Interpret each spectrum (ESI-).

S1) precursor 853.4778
**S [above 30% of base peak]** 853.4763 [C45H73O13S- (precursor)]; 80.9651 [HO3S-]
**M [5-30%]** 225.0072 [C6H9O7S-]; 164.9861 [C4H5O5S-]; 152.9861 [C3H5O5S-]; 148.9910 [C4H5O4S-]; 134.9756 [C3H3O4S-]; 94.9808 [CH3O3S-]; 79.9573; 78.9859 [CH3O2S-]; 71.0138 [C3H3O2-]; 61.9883
**W [below 5%]** 559.2515; 206.9969; 125.0241 [C6H5O3-]; 122.9755 [C2H3O4S-]; 106.9804; 101.0242; 96.9605; 87.0084; 85.0294; 78.9589
ID: Ion formula probably C45H73O13S-. Energy setting: 27.5.

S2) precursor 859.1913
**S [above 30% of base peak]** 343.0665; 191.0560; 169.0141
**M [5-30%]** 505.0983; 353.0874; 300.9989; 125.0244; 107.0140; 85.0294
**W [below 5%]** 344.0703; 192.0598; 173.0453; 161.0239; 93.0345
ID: By mass alone: 125.0244 C6H5O3-, 85.0294 C4H5O2-. No confident formula. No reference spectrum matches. Energy setting: 27.5.

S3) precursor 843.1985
**S [above 30% of base peak]** 343.0667 [C14H15O10-]; 191.0561 [C7H11O6-]; 169.0142 [C7H5O5-]; 125.0244 [C6H5O3-]
**M [5-30%]** 505.0985 [C23H21O13-]; 344.0716; 107.0139; 85.0294 [C4H5O2-]
**W [below 5%]** 651.0975; 506.1005; 353.0869; 300.9983; 192.0595; 173.0452; 170.0175; 161.0241; 127.0398; 111.0451; 96.9601; 93.0344 [C6H5O-]
ID: Ion formula probably C39H39O21-. Energy setting: 27.5.

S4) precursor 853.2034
**S [above 30% of base peak]** 191.0559 [C7H11O6-]
**M [5-30%]** 481.0983 [C21H21O13-]; 353.0871; 85.0294 [C4H5O2-]
**W [below 5%]** 482.1013; 337.0570; 259.0241; 192.0594; 161.0245; 149.0606; 93.0346
ID: C37H41O23-; most likely C37H42O23 as [M-H]-. No structure assigned. Energy setting: 27.5.

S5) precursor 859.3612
**S [above 30% of base peak]** 429.1761 [C20H29O10-]; 249.1131 [C14H17O4-]; 205.1233 [C13H17O2-]; 179.0560 [C6H11O6-]; 119.0350 [C4H7O4-]; 89.0244 [C3H5O3-]; 71.0138 [C3H3O2-]
**M [5-30%]** 430.1800; 385.1865 [C19H29O8-]; 250.1165; 191.0556 [C7H11O6-]; 161.1335 [C12H17-]; 161.0454 [C6H9O5-]; 143.0348 [C6H7O4-]; 131.0350 [C5H7O4-]; 113.0245 [C5H5O3-]; 101.0244 [C4H5O3-]; 99.0452 [C5H7O2-]; 85.0295 [C4H5O2-]; 72.9930 [C2HO3-]
**W [below 5%]** 95.0139 [C5H3O2-]; 87.0087
ID: Ion formula probably C40H59O20-. Energy setting: 27.5.

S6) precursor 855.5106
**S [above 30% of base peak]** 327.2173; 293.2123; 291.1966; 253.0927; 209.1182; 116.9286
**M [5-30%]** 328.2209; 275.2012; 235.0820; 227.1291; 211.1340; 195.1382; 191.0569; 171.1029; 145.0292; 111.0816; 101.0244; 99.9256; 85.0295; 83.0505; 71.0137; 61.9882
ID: By mass alone: 171.1029 C9H15O3-, 111.0816 C7H11O-, 101.0244 C4H5O3-, 85.0295 C4H5O2-, 83.0505 C5H7O-, 71.0137 C3H3O2-. No confident formula. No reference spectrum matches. Energy setting: 27.5.

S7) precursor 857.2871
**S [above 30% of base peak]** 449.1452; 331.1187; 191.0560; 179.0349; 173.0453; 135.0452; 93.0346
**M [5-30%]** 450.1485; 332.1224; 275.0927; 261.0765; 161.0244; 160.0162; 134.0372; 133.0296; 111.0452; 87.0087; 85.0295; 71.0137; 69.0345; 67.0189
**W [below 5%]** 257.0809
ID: By mass alone: 111.0452 C6H7O2-, 93.0346 C6H5O-, 87.0087 C3H3O3-, 85.0295 C4H5O2-, 71.0137 C3H3O2-, 69.0345 C4H5O-, 67.0189 C4H3O-. No confident formula. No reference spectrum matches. Energy setting: 27.5.

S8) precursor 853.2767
**S [above 30% of base peak]** 447.0929 [C21H19O11-]; 405.1761 [C18H29O10-]; 301.0347; 300.0276 [C15H8O7-•]; 271.0246; 225.1130 [C12H17O4-]
**M [5-30%]** 448.0965; 406.1797; 255.0292; 243.0301 [C13H7O5-]; 181.1232 [C11H17O2-]; 151.0035; 71.0139 [C3H3O2-]
**W [below 5%]** 302.0382; 272.0277; 245.0463; 178.9986; 163.0038; 109.0298; 107.0142; 101.0244; 89.0243 [C3H5O3-]
ID: Ion formula probably C39H49O21-. Energy setting: 27.5.

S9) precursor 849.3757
**S [above 30% of base peak]** 223.0973 [C12H15O4-]; 209.1181 [C12H17O3-]
**M [5-30%]** 849.3726 [C39H61O20- (precursor)]; 831.3653 [C39H59O19- (loss of H2O)]; 415.1451 [C15H27O13-]; 397.1346 [C15H25O12-]; 227.1290 [C12H19O4-]; 210.1217; 205.0866 [C12H13O3-]; 191.0559 [C7H11O6-]; 179.1075 [C11H15O2-]; 171.1026 [C9H15O3-]; 161.0973 [C11H13O-]; 125.0245 [C6H5O3-]; 113.0244 [C5H5O3-]; 111.0452 [C6H7O2-]; 101.0244 [C4H5O3-]; 89.0244 [C3H5O3-]; 85.0296 [C4H5O2-]; 83.0502 [C5H7O-]; 71.0138 [C3H3O2-]; 59.0137 [C2H3O2-]
ID: C39H61O20-; most likely C39H62O20 as [M-H]-. No structure assigned. Energy setting: 27.5.

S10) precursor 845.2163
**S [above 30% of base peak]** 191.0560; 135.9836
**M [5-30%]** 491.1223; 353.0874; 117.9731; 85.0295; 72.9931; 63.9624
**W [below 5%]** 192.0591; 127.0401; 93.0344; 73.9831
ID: By mass alone: 85.0295 C4H5O2-, 72.9931 C2HO3-. No confident formula. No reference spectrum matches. Energy setting: 27.5.

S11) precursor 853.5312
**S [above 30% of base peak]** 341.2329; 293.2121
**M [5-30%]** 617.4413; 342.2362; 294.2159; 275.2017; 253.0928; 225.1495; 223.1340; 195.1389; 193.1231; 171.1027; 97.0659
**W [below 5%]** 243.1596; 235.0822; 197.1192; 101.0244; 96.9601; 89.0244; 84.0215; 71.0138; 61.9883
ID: By mass alone: 171.1027 C9H15O3-, 97.0659 C6H9O-. No confident formula. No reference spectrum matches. Energy setting: 27.5.

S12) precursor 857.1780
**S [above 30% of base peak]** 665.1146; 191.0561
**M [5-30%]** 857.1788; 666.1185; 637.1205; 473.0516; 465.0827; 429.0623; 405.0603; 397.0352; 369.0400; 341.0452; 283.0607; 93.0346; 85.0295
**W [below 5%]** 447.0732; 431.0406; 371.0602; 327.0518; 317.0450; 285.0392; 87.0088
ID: By mass alone: 93.0346 C6H5O-, 85.0295 C4H5O2-. No confident formula. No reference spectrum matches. Energy setting: 27.5.

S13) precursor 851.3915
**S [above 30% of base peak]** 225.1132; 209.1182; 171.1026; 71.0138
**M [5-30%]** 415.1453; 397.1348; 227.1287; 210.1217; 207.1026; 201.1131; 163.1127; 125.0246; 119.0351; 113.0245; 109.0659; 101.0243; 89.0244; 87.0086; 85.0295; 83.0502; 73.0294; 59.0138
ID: By mass alone: 125.0246 C6H5O3-, 119.0351 C4H7O4-, 113.0245 C5H5O3-, 109.0659 C7H9O-, 101.0243 C4H5O3-, 89.0244 C3H5O3-, 87.0086 C3H3O3-, 85.0295 C4H5O2-, 83.0502 C5H7O-, 73.0294 C3H5O2-, 71.0138 C3H3O2-, 59.0138 C2H3O2-. No confident formula. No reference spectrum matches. Energy setting: 27.5.

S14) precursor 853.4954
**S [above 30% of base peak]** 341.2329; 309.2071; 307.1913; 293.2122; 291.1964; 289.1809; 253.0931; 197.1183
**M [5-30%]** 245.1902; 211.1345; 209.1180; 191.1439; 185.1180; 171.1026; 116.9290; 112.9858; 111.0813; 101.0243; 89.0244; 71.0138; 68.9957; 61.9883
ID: By mass alone: 101.0243 C4H5O3-, 89.0244 C3H5O3-, 71.0138 C3H3O2-. No confident formula. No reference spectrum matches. Energy setting: 27.5.

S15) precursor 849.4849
**S [above 30% of base peak]** 849.4852 [C42H73O17- (precursor)]; 255.2329 [C16H31O2-]; 169.1234 [C10H17O2-]
**M [5-30%]** 151.1127 [C10H15O-]; 101.0245 [C4H5O3-]; 89.0244 [C3H5O3-]; 71.0138 [C3H3O2-]; 59.0138 [C2H3O2-]
**W [below 5%]** 397.1337; 256.2365; 213.1131 [C11H17O4-]; 170.1269; 125.0241 [C6H5O3-]; 119.0346 [C4H7O4-]; 113.0244 [C5H5O3-]; 97.0659 [C6H9O-]; 97.0293 [C5H5O2-]; 87.0086 [C3H3O3-]; 85.0297 [C4H5O2-]; 73.0294 [C3H5O2-]; 72.9929; 61.9881
ID: C42H73O17-; most likely C42H74O17 as [M-H]-. No structure assigned. Energy setting: 27.5.

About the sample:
Organism listed for the study: Nyssa sinensis
Acquired on: Q Exactive
Study: Reference metabolome of Nyssa sinensis, several tissues, redundant spectra removed
